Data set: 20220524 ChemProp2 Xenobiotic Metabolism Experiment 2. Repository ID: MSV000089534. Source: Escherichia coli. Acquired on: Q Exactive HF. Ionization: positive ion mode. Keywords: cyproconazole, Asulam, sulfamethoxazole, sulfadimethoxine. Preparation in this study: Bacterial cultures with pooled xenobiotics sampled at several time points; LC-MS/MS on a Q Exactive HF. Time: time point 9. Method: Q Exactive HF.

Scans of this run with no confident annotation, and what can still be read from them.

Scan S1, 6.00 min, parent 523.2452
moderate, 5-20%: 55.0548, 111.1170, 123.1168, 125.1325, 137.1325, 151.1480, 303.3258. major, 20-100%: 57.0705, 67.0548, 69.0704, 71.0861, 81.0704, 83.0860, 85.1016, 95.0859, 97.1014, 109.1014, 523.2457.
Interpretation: [M+K]+ of C29H40O6; a weak lead is CCCc1ccc(C2OC(C(O)CO)C3OC(c4ccc(CCC)cc4)OC(CCC)C3O2)cc1 or something close to it. Another ion of the same compound would help confirm this. Confidence 0.52.
Peaks:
  m/z 55.0548 C4H7+
  m/z 57.0705 C4H9+
  m/z 67.0548 C5H7+
  m/z 69.0704 C5H9+
  m/z 71.0861 C5H11+
  m/z 81.0704 C6H9+
  m/z 83.0860 C6H11+
  m/z 85.1016 C6H13+
  m/z 95.0859 C7H11+
  m/z 97.1014 C7H13+
  m/z 109.1014 C8H13+
  m/z 111.1170 C8H15+
  m/z 123.1168 C9H15+
  m/z 125.1325 C9H17+
  m/z 137.1325 C10H17+
  m/z 151.1480 C11H19+
  m/z 523.2457 C29H40KO6+ precursor

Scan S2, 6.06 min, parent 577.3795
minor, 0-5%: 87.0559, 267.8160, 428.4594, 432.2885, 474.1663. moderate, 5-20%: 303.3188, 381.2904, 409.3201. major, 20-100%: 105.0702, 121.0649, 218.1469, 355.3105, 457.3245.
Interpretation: Small ions: 121.0649 C8H9O+, 105.0702 C8H9+.

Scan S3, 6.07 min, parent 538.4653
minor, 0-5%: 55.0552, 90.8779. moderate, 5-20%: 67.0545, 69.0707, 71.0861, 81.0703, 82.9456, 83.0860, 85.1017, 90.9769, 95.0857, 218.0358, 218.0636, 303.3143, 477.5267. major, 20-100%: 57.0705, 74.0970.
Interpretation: Small ions: 95.0857 C7H11+, 85.1017 C6H13+, 83.0860 C6H11+, 81.0703 C6H9+, 74.0970 C4H12N+, 71.0861 C5H11+, 67.0545 C5H7+. Ranked ion formulas (unconfirmed): C33H64NO2S+, score 0.38.
